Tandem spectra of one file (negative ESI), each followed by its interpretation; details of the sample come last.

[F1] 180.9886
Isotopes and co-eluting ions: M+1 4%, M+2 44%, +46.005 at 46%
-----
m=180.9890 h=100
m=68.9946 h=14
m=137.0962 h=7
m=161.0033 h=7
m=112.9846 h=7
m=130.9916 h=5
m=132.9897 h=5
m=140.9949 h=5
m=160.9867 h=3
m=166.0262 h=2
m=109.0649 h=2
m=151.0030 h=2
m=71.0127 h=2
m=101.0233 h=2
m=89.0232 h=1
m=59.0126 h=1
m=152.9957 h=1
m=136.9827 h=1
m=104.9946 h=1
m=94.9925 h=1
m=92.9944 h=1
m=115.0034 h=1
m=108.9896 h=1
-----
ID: Ion formula probably C4F7-. Another ion of the same compound would help confirm this. Retention time: 5.7 min. Collision energy 40.

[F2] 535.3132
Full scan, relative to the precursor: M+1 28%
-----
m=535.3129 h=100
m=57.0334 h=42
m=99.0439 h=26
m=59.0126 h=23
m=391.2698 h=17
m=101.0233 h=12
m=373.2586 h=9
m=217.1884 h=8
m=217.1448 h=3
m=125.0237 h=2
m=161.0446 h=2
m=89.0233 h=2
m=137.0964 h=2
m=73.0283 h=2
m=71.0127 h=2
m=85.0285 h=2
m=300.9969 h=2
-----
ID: Mass differences fit C6H10O5 to 373.2586. Ranked ion formulas (unconfirmed): C27H43N4O7- 0.08. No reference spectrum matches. Retention time: 5.7 min. Collision energy 40.

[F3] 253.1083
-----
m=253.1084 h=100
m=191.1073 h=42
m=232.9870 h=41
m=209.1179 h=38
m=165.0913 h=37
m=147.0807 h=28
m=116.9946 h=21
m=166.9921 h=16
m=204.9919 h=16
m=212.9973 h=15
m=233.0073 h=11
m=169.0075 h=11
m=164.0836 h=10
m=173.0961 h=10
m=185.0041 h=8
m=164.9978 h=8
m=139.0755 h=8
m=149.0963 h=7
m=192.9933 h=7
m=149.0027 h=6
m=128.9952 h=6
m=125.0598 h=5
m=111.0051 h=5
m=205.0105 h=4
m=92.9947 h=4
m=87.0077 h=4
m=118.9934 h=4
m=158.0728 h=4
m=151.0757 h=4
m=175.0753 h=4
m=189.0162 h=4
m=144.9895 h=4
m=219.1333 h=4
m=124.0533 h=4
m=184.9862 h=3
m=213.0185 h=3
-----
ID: Mass differences fit CO2 to 209.1179. Formula: undetermined. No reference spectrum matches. The spectrum may be mixed. Retention time: 5.7 min. Collision energy 40.

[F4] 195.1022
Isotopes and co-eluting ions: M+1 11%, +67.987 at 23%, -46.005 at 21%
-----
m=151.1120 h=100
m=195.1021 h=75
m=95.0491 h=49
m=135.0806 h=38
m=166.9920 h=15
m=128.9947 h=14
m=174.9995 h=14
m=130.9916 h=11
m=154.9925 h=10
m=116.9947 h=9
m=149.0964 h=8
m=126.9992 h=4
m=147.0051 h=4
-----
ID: Mass differences fit CO2 to 151.1120, C2H4O2 to 135.0806. Fragment formulas: 151.1120 C10H15O-, 149.0964 C10H13O-, 135.0806 C9H11O-, 95.0491 C6H7O-. Ion formula probably C11H15O3-. Retention time: 5.7 min. Collision energy 40.

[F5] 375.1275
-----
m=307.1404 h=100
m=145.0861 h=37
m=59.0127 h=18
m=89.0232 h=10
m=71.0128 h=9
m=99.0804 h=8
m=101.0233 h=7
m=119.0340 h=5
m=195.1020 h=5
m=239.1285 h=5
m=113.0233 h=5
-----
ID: Ion formula probably C14H24NaO10-. Another ion of the same compound would help confirm this. The spectrum may be mixed. Retention time: 5.7 min. Collision energy 40.

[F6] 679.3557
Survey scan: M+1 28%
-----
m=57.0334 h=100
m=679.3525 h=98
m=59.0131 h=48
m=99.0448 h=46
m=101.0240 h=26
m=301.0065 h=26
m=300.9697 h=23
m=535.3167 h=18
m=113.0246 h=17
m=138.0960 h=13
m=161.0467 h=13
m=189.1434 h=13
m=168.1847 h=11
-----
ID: Formula: undetermined. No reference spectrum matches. Retention time: 5.7 min. Collision energy 40.

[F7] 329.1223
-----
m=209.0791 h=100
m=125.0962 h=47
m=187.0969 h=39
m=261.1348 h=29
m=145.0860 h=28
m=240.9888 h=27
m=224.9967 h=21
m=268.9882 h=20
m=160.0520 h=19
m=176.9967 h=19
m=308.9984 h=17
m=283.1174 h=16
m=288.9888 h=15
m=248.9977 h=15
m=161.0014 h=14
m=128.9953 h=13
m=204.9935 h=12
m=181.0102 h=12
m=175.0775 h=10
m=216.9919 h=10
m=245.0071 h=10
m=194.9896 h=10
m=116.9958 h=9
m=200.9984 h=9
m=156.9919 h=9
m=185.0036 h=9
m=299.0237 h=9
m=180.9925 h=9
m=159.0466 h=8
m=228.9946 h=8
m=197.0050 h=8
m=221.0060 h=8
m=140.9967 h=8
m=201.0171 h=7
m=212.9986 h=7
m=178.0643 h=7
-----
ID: Ion formula C13H22NaO8-; adduct and structure open. Another ion of the same compound would help confirm this. The spectrum may be mixed. Retention time: 5.7 min. Collision energy 40.

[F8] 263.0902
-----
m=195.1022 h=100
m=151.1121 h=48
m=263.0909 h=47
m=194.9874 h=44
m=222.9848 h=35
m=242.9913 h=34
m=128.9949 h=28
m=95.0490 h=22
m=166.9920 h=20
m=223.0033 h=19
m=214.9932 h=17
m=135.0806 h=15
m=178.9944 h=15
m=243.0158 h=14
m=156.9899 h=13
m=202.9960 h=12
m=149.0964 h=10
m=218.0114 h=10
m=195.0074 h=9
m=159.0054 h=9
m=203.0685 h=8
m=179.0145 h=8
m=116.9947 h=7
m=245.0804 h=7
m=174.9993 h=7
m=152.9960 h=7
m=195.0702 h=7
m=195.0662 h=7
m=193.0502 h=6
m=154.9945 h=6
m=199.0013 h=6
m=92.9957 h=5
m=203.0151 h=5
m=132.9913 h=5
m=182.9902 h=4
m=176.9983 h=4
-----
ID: Fragment formulas: 245.0804 C14H13O4-, 149.0964 C10H13O-, 135.0806 C9H11O-, 95.0490 C6H7O-. Ion formula probably C14H15O5-. The spectrum may be mixed. Retention time: 5.7 min. Collision energy 40.

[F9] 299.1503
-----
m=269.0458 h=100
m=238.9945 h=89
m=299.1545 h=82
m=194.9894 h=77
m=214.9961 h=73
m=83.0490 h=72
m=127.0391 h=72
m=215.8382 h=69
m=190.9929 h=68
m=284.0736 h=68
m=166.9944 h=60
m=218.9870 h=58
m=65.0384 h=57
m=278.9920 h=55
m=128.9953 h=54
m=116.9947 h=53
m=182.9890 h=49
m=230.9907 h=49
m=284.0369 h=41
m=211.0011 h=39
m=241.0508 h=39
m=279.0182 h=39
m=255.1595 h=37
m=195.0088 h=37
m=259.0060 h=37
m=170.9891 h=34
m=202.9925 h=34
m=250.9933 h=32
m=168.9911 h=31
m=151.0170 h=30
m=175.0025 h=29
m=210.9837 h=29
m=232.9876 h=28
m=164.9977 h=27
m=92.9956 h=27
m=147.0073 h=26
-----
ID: Mass differences fit CO2 to 255.1595. Ion formula probably C15H23O6-. Another ion of the same compound would help confirm this. Some main peaks are unassigned, so the spectrum may be mixed. The spectrum may be mixed. Retention time: 5.7 min. Collision energy 40.

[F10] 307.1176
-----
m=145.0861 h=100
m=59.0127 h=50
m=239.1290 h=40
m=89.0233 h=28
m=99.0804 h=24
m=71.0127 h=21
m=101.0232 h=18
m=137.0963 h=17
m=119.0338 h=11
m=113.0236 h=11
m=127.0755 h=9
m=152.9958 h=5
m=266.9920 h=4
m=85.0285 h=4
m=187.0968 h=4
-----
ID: Ion formula probably C14H20NaO6-. Another ion of the same compound would help confirm this. The spectrum may be mixed. Retention time: 5.7 min. Collision energy 40.

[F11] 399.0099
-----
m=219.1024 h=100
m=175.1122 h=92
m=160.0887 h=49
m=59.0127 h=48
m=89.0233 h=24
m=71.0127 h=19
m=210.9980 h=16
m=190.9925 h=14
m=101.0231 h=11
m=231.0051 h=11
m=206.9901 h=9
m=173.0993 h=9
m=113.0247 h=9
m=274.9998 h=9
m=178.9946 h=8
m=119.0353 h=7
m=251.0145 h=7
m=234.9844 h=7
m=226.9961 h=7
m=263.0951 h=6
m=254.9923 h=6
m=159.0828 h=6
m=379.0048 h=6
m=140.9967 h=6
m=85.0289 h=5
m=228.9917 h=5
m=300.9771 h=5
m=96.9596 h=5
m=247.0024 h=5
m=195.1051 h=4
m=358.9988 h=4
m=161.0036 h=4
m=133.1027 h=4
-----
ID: Formula: undetermined. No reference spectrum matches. The spectrum may be mixed. Retention time: 5.7 min. Collision energy 40.

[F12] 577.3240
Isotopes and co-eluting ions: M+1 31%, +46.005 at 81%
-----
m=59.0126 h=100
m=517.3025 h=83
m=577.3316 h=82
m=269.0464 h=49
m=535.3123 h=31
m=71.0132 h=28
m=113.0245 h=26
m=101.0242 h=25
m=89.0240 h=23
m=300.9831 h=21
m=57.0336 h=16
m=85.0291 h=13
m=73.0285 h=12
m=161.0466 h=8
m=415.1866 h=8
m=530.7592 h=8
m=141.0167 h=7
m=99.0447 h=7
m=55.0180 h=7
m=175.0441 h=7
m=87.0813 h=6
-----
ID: Formula: undetermined. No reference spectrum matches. Retention time: 5.7 min. Collision energy 40.

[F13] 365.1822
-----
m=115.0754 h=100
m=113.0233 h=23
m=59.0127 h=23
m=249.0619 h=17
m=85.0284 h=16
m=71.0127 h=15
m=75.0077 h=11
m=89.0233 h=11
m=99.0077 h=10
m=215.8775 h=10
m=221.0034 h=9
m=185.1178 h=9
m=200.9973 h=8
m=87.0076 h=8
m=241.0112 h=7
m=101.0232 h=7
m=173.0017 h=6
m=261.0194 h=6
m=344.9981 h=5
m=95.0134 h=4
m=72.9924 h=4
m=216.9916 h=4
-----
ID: Fragments: 115.0754 C6H11O2-, 113.0233 C5H5O3-. Ion formula probably C16H29O9-. The spectrum may be mixed. Retention time: 5.7 min. Collision energy 40.

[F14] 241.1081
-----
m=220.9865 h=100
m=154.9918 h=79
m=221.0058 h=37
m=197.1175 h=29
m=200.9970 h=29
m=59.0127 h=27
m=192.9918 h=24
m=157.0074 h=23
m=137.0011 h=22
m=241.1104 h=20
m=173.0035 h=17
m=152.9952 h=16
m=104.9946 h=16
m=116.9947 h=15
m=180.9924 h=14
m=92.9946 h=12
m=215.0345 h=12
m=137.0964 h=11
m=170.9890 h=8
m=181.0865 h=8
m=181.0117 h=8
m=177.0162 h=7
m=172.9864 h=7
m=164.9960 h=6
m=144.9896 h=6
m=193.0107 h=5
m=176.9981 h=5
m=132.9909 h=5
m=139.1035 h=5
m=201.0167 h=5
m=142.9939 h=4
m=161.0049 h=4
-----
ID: Ion formula probably C12H17O5-. Another ion of the same compound would help confirm this. Some main peaks are unassigned, so the spectrum may be mixed. The spectrum may be mixed. Retention time: 5.7 min. Collision energy 40.

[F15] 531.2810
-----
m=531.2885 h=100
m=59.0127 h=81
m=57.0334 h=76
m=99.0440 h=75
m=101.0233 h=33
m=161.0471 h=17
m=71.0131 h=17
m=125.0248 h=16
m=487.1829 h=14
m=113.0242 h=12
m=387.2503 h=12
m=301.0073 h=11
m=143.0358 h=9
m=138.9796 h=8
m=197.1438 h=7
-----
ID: Formula: undetermined. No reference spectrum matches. The spectrum may be mixed. Retention time: 5.7 min. Collision energy 40.

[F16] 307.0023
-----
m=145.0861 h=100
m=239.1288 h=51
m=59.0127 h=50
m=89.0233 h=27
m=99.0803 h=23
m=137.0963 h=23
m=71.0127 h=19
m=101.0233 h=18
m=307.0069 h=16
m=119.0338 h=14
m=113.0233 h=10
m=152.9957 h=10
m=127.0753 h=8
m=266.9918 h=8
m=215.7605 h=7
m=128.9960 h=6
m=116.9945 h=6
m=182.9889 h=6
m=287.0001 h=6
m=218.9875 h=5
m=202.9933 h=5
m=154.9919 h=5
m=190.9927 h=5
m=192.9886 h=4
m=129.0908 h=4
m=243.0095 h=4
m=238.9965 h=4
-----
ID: Formula: undetermined. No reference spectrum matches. The spectrum may be mixed. Retention time: 5.7 min. Collision energy 40.

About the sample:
Species: Triticum aestivum
MS platform: Thermo Q Exactive HF-X Orbitrap
Preparation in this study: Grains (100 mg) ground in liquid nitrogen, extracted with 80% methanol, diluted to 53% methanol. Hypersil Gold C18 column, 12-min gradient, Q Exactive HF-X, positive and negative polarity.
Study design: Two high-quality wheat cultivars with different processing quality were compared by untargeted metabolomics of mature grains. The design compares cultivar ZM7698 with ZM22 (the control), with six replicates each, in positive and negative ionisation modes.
Run details: extract: 80% methanol; method: negative polarity, C18; material: grain; strain: Zhoumai 22
Dataset: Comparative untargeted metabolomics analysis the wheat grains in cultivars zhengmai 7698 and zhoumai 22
